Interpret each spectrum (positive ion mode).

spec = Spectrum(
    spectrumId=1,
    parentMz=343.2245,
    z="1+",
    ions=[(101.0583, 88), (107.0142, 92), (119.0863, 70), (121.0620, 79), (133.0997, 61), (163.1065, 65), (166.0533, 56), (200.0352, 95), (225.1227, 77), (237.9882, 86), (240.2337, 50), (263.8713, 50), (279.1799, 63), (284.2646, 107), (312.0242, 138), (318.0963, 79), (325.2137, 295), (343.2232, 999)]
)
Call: Tentative composition C20H32NaO3+.

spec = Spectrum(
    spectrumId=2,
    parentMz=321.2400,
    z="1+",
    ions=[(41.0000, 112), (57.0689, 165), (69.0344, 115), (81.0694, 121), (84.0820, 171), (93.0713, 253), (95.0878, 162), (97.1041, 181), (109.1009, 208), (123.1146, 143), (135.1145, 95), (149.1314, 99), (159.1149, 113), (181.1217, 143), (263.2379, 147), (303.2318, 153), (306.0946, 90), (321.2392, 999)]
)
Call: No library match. No confident formula. Small ions: 149.1314 C11H17+, 109.1009 C8H13+, 81.0694 C6H9+.

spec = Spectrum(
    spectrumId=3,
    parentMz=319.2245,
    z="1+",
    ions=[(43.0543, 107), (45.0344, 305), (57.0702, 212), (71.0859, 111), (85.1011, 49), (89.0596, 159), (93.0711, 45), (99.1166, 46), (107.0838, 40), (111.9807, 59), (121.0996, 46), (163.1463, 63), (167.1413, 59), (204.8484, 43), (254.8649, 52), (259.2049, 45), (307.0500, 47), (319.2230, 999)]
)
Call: Tentative composition C18H32NaO3+. A better scan would help confirm this. Estimated probability 0.70.

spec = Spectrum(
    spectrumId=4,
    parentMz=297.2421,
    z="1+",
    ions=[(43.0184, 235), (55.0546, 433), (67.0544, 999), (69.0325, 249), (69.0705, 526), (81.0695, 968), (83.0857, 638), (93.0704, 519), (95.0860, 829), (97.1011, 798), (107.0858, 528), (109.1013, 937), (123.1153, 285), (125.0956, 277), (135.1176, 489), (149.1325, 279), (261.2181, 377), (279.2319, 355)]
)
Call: A weak lead: FA 18:1;O2, C18H34O4, [M+H-H2O]+. Estimated probability 0.53.

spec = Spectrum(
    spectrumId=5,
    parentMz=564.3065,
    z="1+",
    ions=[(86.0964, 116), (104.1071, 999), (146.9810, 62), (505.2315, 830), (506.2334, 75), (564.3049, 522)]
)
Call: A weak lead: LPC 20:5, C28H48NO7P, [M+Na]+. Estimated probability 0.50.

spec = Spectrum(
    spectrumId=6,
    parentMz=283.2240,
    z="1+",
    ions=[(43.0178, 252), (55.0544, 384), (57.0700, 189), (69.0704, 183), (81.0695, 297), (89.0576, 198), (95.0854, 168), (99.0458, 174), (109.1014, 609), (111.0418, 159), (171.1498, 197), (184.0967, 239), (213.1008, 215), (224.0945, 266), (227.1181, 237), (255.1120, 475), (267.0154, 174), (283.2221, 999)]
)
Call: Tentative composition C15H32NaO3+. This ion alone may not settle the call.

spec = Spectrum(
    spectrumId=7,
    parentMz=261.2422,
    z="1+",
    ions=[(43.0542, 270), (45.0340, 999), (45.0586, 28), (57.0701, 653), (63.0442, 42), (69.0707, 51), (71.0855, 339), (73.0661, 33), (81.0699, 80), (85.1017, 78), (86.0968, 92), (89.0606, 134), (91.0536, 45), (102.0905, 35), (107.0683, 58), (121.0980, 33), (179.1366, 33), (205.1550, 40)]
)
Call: Likely 2-(2-undecoxyethoxy)ethanol, CCCCCCCCCCCOCCOCCO or a close isomer (C15H32O3, [M+H]+). Estimated probability 0.72.
Ranked candidates for C15H32O3 [M+H]+: 72% 2-(2-undecoxyethoxy)ethanol, CCCCCCCCCCCOCCOCCO; 28% other

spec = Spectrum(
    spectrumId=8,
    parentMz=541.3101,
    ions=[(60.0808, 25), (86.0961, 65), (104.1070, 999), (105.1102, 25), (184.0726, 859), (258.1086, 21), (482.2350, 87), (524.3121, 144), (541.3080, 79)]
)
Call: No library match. No confident formula. Small ions: 104.1070 C5H14NO+, 86.0961 C5H12N+. Commonly read as 104.1070 (choline), though other structures fit.

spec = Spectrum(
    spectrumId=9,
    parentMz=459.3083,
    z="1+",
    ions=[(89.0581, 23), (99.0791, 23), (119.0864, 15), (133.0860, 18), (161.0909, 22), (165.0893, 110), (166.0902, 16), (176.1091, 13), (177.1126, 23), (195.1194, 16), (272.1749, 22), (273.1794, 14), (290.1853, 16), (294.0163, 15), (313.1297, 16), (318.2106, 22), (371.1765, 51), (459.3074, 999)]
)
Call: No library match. No confident formula. Small ions: 161.0909 C6H13N2O3+, 133.0860 C6H13O3+. Commonly read as 133.0860 (polyethylene glycol unit), though other structures fit.

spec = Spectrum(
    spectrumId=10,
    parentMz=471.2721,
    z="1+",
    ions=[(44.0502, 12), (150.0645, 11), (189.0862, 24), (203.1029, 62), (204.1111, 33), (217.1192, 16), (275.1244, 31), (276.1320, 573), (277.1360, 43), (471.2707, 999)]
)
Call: Tentative composition C26H40NaO6+. Estimated probability 0.66.

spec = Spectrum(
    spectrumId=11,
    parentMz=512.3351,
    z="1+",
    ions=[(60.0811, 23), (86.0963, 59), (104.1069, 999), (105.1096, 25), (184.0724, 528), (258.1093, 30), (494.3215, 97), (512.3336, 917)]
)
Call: A weak lead: LPC 16:0;O, C24H50NO8P, [M+H]+. Estimated probability 0.97.

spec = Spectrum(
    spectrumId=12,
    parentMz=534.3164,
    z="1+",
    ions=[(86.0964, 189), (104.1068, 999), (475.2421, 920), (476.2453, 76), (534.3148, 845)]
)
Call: A weak lead: LPC 16:0;O, C24H50NO8P, [M+Na]+. Estimated probability 0.96.

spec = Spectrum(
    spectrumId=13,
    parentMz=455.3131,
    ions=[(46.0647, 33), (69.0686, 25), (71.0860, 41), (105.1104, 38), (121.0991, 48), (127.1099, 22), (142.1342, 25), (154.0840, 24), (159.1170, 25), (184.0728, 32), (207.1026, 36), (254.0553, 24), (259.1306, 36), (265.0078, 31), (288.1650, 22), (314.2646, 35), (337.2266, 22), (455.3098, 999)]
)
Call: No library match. No confident formula. Small ions: 159.1170 C12H15+, 71.0860 C5H11+, 46.0647 C2H8N+.

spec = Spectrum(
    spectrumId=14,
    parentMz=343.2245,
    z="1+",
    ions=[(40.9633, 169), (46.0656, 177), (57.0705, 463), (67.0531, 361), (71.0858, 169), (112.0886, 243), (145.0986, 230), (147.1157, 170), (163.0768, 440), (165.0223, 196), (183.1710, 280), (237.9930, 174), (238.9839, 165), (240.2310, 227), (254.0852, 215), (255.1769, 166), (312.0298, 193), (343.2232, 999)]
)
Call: Tentative composition C20H32NaO3+.

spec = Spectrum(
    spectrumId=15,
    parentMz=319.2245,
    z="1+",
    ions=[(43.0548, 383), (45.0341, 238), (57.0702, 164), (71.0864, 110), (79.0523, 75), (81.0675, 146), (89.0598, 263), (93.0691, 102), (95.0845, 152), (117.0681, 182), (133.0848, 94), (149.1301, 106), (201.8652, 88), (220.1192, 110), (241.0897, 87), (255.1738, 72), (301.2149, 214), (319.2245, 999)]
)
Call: Tentative composition C18H32NaO3+. Estimated probability 0.84.

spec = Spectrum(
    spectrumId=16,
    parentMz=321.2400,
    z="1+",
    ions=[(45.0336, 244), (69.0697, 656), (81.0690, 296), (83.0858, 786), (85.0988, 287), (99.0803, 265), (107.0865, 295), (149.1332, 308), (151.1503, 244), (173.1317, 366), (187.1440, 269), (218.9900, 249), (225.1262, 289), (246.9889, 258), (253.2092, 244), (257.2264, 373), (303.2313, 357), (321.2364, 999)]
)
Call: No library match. No confident formula. Small ions: 173.1317 C13H17+, 99.0803 C6H11O+, 83.0858 C6H11+, 81.0690 C6H9+, 69.0697 C5H9+, 45.0336 C2H5O+.

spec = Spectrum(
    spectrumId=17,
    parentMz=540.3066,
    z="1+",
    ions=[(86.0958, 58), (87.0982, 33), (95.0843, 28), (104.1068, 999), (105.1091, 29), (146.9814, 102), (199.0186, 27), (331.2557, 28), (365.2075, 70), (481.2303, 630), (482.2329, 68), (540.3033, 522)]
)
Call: Likely formula C26H48NO7P ([M+Na]+, ion C26H48NNaO7P+). Class: Glycerophospholipids. Estimated probability 0.98.

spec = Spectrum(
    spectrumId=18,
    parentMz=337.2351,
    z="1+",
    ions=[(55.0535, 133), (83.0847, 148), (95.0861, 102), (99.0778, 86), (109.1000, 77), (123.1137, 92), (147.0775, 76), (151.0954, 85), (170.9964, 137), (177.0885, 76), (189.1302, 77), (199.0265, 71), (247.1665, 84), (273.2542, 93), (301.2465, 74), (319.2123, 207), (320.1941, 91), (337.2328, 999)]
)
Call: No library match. No confident formula. Small ions: 83.0847 C6H11+, 55.0535 C4H7+.

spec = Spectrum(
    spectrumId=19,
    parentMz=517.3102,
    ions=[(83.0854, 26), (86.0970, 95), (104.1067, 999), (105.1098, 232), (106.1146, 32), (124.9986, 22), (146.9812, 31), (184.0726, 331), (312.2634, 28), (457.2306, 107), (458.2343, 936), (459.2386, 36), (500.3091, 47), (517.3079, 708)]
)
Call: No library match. Ranked ion formulas (unconfirmed): C29H45N2O4S+ (score 0.08, explains 65%). Losses from the precursor: C3H9N to 458.2343. Small ions: 104.1067 C5H14NO+, 86.0970 C5H12N+. Commonly read as 104.1067 (choline), though other structures fit.

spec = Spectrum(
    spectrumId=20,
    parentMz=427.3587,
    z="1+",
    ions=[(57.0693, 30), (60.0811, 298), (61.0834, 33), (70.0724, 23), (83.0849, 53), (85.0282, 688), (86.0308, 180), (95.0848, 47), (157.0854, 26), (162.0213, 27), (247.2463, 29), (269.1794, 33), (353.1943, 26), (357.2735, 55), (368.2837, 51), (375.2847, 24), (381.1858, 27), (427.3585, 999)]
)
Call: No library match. No confident formula. Small ions: 95.0848 C7H11+, 85.0282 C4H5O2+, 83.0849 C6H11+, 60.0811 C3H10N+. Commonly read as 85.0282 (the acylcarnitine marker), though other structures fit.

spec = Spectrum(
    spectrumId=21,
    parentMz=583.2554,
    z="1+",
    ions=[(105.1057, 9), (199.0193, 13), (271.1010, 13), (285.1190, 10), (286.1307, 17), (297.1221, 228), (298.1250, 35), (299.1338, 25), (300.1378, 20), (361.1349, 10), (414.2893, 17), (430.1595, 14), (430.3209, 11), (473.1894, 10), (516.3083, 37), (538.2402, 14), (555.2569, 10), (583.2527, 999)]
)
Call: Likely formula C33H34N4O6 ([M+H]+, ion C33H35N4O6+). Estimated probability 0.77.
Ranked candidates for C33H34N4O6 [M+H]+: 14% C=CC1=C(C)C(=O)NC1=Cc1[nH]c(Cc2[nH]c3c(c2CCC(=O)O)C(C)C2=C(C=C)C(=O)NC2=C3)c(CCC(=O)O)c1C; 6% COc1cn2c(c(Cc3c4n(cc(OC)c3=O)-c3c(ccnc3CC(C)C)C4O)c1=O)C(=O)c1ccnc(CC(C)C)c1-2 (in silico); 4% COc1cc2c(cc1OCCCOc1cc3c(cc1OC)C(=O)N1C=C(C4CC4)CC1C=N3)N=CC1CC(C)=CN1C2=O; 76% other

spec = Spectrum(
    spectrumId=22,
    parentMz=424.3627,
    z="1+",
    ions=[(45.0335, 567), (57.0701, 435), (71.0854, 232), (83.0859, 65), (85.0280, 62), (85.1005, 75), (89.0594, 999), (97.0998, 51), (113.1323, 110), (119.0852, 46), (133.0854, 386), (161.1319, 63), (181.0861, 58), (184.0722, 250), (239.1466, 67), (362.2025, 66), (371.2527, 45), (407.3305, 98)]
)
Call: Likely Laureth-5, CCCCCCCCCCCCOCCOCCOCCOCCOCCO or a close isomer (C22H46O6, [M+NH4]+). Class: Organooxygen compounds. Estimated probability 0.70.
Ranked candidates for C22H46O6 [M+NH4]+: 70% Laureth-5, CCCCCCCCCCCCOCCOCCOCCOCCOCCO; 30% other

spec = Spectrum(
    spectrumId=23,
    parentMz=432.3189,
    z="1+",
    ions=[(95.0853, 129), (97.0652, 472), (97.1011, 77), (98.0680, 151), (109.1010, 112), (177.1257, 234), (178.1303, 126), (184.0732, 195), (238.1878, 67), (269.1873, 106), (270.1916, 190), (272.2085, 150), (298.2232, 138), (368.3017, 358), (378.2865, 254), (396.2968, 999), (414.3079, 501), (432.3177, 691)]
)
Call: The ion is C27H43O4+. What was isolated is the M+1 isotope of that ion.

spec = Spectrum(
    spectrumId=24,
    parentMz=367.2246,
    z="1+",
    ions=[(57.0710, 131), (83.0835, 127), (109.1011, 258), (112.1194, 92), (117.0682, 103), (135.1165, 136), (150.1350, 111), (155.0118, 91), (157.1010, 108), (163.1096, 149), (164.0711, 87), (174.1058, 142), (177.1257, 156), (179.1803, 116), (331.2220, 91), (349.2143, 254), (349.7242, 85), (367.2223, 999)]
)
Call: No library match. No confident formula. Losses from the precursor: H2O to 349.2143. Small ions: 157.1010 C12H13+, 135.1165 C10H15+, 109.1011 C8H13+.

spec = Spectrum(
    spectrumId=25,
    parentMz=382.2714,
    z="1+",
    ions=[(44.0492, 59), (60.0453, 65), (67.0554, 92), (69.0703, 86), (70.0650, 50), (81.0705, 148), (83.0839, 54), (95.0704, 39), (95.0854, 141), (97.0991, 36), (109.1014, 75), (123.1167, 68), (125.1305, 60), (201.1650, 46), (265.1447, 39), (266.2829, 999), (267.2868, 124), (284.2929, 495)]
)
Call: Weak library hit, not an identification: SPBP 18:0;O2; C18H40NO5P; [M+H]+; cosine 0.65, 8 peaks. Ranked ion formulas (unconfirmed): C18H41NO5P+ (score 0.31, explains 47%). Losses from the precursor: H3PO4 to 284.2929. Small ions: 123.1167 C9H15+, 109.1014 C8H13+, 95.0854 C7H11+, 81.0705 C6H9+, 70.0650 C4H8N+, 69.0703 C5H9+, 44.0492 C2H6N+.

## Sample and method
Organism: Homo sapiens
Mass spectrometer: 6545 Q-TOF LC/MS
Dataset: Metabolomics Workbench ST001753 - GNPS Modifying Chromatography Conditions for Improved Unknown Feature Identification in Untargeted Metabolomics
Keywords: GNPS
MassIVE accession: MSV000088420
